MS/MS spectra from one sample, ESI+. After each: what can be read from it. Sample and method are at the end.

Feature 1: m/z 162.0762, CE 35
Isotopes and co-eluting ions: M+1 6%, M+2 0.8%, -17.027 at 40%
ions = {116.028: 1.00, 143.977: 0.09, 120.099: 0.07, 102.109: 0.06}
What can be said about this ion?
Best ion formula, uncertain: C6H12NO4+. A better scan would help confirm this. Some main peaks are unassigned, so the spectrum may be mixed. Observed at 587 s.

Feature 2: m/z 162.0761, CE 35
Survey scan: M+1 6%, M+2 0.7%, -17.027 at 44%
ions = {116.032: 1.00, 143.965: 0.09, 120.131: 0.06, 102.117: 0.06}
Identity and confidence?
Best ion formula, uncertain: C6H12NO4+. A better scan would help confirm this. Some main peaks are unassigned, so the spectrum may be mixed. Observed at 585 s.

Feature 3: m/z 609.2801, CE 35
ions = {397.194: 1.00, 448.271: 0.86, 577.220: 0.25, 398.335: 0.22, 195.096: (0.18, "C6H15N2O5+"), 449.269: 0.16, 365.225: 0.14, 436.100: (0.13, "C23H18NO8+"), 368.191: (0.11, "C15H30NO9+"), 236.161: 0.09, 578.305: 0.08, 395.278: 0.08}
What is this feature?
[M+H]+ of C33H40N2O9; best candidate, uncertain: Reserpine, COC(=O)C1C2CC3c4[nH]c5cc(OC)ccc5c4CCN3CC2CC(OC(=O)c2cc(OC)c(OC)c(OC)c2)C1OC. A better scan would help confirm this. Confidence 0.50. Observed at 594 s.
Structure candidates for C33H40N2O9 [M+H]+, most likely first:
  Reserpine, COC(=O)C1C2CC3c4[nH]c5cc(OC)ccc5c4CCN3CC2CC(OC(=O)c2cc(OC)c(OC)c(OC)c2)C1OC 0.50
  Methoserpidine, COC(=O)C1C2CC3c4[nH]c5ccc(OC)cc5c4CCN3CC2CC(OC(=O)c2cc(OC)c(OC)c(OC)c2)C1OC 0.04
  other 0.46

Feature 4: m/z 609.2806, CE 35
ions = {397.210: (1.00, "C23H29N2O4+"), 448.245: 0.91, 577.212: 0.24, 398.229: 0.21, 449.309: (0.21, "C30H41O3+"), 195.088: (0.17, "C7H15O6+"), 365.210: 0.13, 368.174: 0.11, 436.213: (0.10, "C26H30NO5+"), 395.222: (0.10, "C25H31O4+"), 236.180: 0.08, 578.364: 0.07, 366.199: 0.04}
Identity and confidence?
[M+H]+ of C33H40N2O9; best candidate, uncertain: Reserpine, COC(=O)C1C2CC3c4[nH]c5cc(OC)ccc5c4CCN3CC2CC(OC(=O)c2cc(OC)c(OC)c(OC)c2)C1OC. Likely class: Corynanthean-type alkaloids. Confidence 0.56. Observed at 590 s.
Structure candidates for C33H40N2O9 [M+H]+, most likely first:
  Reserpine, COC(=O)C1C2CC3c4[nH]c5cc(OC)ccc5c4CCN3CC2CC(OC(=O)c2cc(OC)c(OC)c(OC)c2)C1OC 0.56
  Methoserpidine, COC(=O)C1C2CC3c4[nH]c5ccc(OC)cc5c4CCN3CC2CC(OC(=O)c2cc(OC)c(OC)c(OC)c2)C1OC 0.21
  other 0.23

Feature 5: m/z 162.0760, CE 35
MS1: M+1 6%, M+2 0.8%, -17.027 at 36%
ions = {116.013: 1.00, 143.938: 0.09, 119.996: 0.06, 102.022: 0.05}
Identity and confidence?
Best ion formula, uncertain: C6H12NO4+. A better scan would help confirm this. Some main peaks are unassigned, so the spectrum may be mixed. Observed at 580 s.

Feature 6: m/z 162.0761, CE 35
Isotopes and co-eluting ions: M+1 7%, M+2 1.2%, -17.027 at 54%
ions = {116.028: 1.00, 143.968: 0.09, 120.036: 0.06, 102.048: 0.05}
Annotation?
Best ion formula, uncertain: C6H12NO4+. A better scan would help confirm this. Some main peaks are unassigned, so the spectrum may be mixed. Observed at 592 s.

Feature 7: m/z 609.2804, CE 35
ions = {397.171: 1.00, 448.218: 0.92, 577.297: 0.25, 449.224: 0.22, 398.253: 0.21, 195.110: 0.16, 365.222: (0.15, "C23H29N2O2+"), 368.195: 0.11, 395.269: (0.11, "C25H35N2O2+"), 436.201: 0.11, 236.131: 0.10, 578.322: 0.07, 366.296: 0.05}
Annotation?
[M+H]+ of C33H40N2O9; best candidate, uncertain: Reserpine, COC(=O)C1C2CC3c4[nH]c5cc(OC)ccc5c4CCN3CC2CC(OC(=O)c2cc(OC)c(OC)c(OC)c2)C1OC. A better scan would help confirm this. Confidence 0.50. Observed at 585 s.
Structure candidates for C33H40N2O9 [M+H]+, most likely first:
  Reserpine, COC(=O)C1C2CC3c4[nH]c5cc(OC)ccc5c4CCN3CC2CC(OC(=O)c2cc(OC)c(OC)c(OC)c2)C1OC 0.50
  Methoserpidine, COC(=O)C1C2CC3c4[nH]c5ccc(OC)cc5c4CCN3CC2CC(OC(=O)c2cc(OC)c(OC)c(OC)c2)C1OC 0.18
  COc1ccc2c3c([nH]c2c1)C1CC2C(CC(OC(=O)c4cc(OC)c(OC)c(OC)c4)C(OC)C2OC(C)=O)CN1CC3 0.03
  other 0.29

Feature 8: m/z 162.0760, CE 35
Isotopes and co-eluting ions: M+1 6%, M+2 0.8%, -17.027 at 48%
ions = {116.011: 1.00, 143.996: 0.09, 102.055: (0.06, "C4H8NO2+ (C2H4O2 lost)"), 120.004: 0.06}
Best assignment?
Best ion formula, uncertain: C6H12NO4+. A better scan would help confirm this. Confidence 0.88. Observed at 582 s.

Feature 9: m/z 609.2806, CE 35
ions = {397.171: 1.00, 448.221: 0.94, 577.276: 0.22, 449.293: 0.20, 398.251: 0.19, 195.043: (0.16, "C13H7O2+"), 436.145: 0.15, 365.192: 0.13, 368.165: (0.11, "C25H22NO2+"), 395.310: 0.10, 578.239: (0.08, "C32H36NO9+ (CH5N lost)"), 236.157: 0.07, 366.329: 0.04}
Which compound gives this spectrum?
[M+H]+ of C33H40N2O9; best candidate, uncertain: Reserpine, COC(=O)C1C2CC3c4[nH]c5cc(OC)ccc5c4CCN3CC2CC(OC(=O)c2cc(OC)c(OC)c(OC)c2)C1OC. A better scan would help confirm this. Confidence 0.52. Observed at 592 s.
Structure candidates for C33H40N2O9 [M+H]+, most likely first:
  Reserpine, COC(=O)C1C2CC3c4[nH]c5cc(OC)ccc5c4CCN3CC2CC(OC(=O)c2cc(OC)c(OC)c(OC)c2)C1OC 0.52
  Methoserpidine, COC(=O)C1C2CC3c4[nH]c5ccc(OC)cc5c4CCN3CC2CC(OC(=O)c2cc(OC)c(OC)c(OC)c2)C1OC 0.13
  other 0.35

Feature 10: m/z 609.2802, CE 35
ions = {397.190: (1.00, "C26H25N2O2+"), 448.247: (0.90, "C28H34NO4+"), 398.267: (0.22, "C25H36NO3+"), 577.269: 0.21, 449.235: 0.20, 195.081: (0.14, "C14H11O+"), 365.228: 0.14, 436.079: 0.14, 395.271: 0.10, 368.140: 0.10, 236.185: (0.08, "C11H26NO4+"), 578.348: 0.07, 366.384: 0.04}
What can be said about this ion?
[M+H]+ of C33H40N2O9; best candidate, uncertain: Reserpine, COC(=O)C1C2CC3c4[nH]c5cc(OC)ccc5c4CCN3CC2CC(OC(=O)c2cc(OC)c(OC)c(OC)c2)C1OC. A better scan would help confirm this. Confidence 0.50. Observed at 581 s.
Structure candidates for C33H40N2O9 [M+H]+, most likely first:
  Reserpine, COC(=O)C1C2CC3c4[nH]c5cc(OC)ccc5c4CCN3CC2CC(OC(=O)c2cc(OC)c(OC)c(OC)c2)C1OC 0.50
  Methoserpidine, COC(=O)C1C2CC3c4[nH]c5ccc(OC)cc5c4CCN3CC2CC(OC(=O)c2cc(OC)c(OC)c(OC)c2)C1OC 0.04
  other 0.46

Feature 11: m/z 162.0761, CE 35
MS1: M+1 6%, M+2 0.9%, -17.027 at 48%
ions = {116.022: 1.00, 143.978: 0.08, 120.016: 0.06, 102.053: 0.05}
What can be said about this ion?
Best ion formula, uncertain: C6H12NO4+. A better scan would help confirm this. Some main peaks are unassigned, so the spectrum may be mixed. Observed at 589 s.

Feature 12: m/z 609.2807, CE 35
ions = {397.209: 1.00, 448.206: 0.91, 577.315: 0.23, 398.229: 0.23, 449.330: 0.20, 195.103: (0.18, "C11H15O3+"), 365.216: (0.13, "C17H33O8+"), 368.201: (0.13, "C26H26NO+"), 436.291: 0.11, 395.225: 0.09, 236.137: 0.09, 578.256: 0.07}
Best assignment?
[M+H]+ of C33H40N2O9; best candidate, uncertain: Reserpine, COC(=O)C1C2CC3c4[nH]c5cc(OC)ccc5c4CCN3CC2CC(OC(=O)c2cc(OC)c(OC)c(OC)c2)C1OC. Confidence 0.62. Observed at 589 s.
Structure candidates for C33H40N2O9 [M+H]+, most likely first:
  Reserpine, COC(=O)C1C2CC3c4[nH]c5cc(OC)ccc5c4CCN3CC2CC(OC(=O)c2cc(OC)c(OC)c(OC)c2)C1OC 0.62
  Methoserpidine, COC(=O)C1C2CC3c4[nH]c5ccc(OC)cc5c4CCN3CC2CC(OC(=O)c2cc(OC)c(OC)c(OC)c2)C1OC 0.11
  other 0.27

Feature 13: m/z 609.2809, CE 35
ions = {397.214: 1.00, 448.213: (0.97, "C27H30NO5+"), 398.263: 0.23, 577.227: 0.22, 449.187: 0.20, 195.101: (0.18, "C11H15O3+"), 365.193: 0.13, 436.081: 0.13, 368.205: 0.12, 395.237: 0.10, 236.237: (0.08, "C16H30N+"), 578.299: 0.08, 366.283: (0.05, "C25H36NO+")}
Best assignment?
[M+H]+ of C33H40N2O9; best candidate, uncertain: Reserpine, COC(=O)C1C2CC3c4[nH]c5cc(OC)ccc5c4CCN3CC2CC(OC(=O)c2cc(OC)c(OC)c(OC)c2)C1OC. A better scan would help confirm this. Confidence 0.51. Observed at 587 s.
Structure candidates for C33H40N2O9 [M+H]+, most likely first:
  Reserpine, COC(=O)C1C2CC3c4[nH]c5cc(OC)ccc5c4CCN3CC2CC(OC(=O)c2cc(OC)c(OC)c(OC)c2)C1OC 0.51
  Methoserpidine, COC(=O)C1C2CC3c4[nH]c5ccc(OC)cc5c4CCN3CC2CC(OC(=O)c2cc(OC)c(OC)c(OC)c2)C1OC 0.17
  other 0.32

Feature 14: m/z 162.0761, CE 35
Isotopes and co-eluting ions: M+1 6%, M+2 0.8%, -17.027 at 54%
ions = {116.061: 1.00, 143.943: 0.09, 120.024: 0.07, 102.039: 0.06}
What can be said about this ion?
Best ion formula, uncertain: C6H12NO4+. A better scan would help confirm this. Some main peaks are unassigned, so the spectrum may be mixed. Observed at 591 s.

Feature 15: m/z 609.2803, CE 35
ions = {397.202: (1.00, "C24H29O5+"), 448.207: 0.89, 398.266: 0.22, 577.272: 0.21, 449.234: (0.19, "C28H33O5+"), 195.075: (0.17, "C9H11N2O3+"), 436.160: (0.13, "C21H26NO9+"), 365.277: 0.13, 395.289: 0.10, 368.230: 0.10, 236.190: 0.08, 578.329: 0.07}
Which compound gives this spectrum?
[M+H]+ of C33H40N2O9; best candidate, uncertain: Reserpine, COC(=O)C1C2CC3c4[nH]c5cc(OC)ccc5c4CCN3CC2CC(OC(=O)c2cc(OC)c(OC)c(OC)c2)C1OC. A better scan would help confirm this. Confidence 0.52. Observed at 583 s.
Structure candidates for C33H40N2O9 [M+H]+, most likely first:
  Reserpine, COC(=O)C1C2CC3c4[nH]c5cc(OC)ccc5c4CCN3CC2CC(OC(=O)c2cc(OC)c(OC)c(OC)c2)C1OC 0.52
  Methoserpidine, COC(=O)C1C2CC3c4[nH]c5ccc(OC)cc5c4CCN3CC2CC(OC(=O)c2cc(OC)c(OC)c(OC)c2)C1OC 0.17
  other 0.31

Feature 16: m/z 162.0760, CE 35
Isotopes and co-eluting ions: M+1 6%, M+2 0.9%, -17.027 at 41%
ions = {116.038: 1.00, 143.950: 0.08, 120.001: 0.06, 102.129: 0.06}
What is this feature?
Ion formula C6H12NO4+; adduct and structure open. A better scan would help confirm this. Some main peaks are unassigned, so the spectrum may be mixed. Observed at 583 s.

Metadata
Source given for the study: Cucurbita maxima
MS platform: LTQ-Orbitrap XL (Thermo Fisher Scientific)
Sample metadata: treatment: boiled; organism: Cucurbita maxima; tissue: fruit
Title: LC-MS analysis of boiled squash
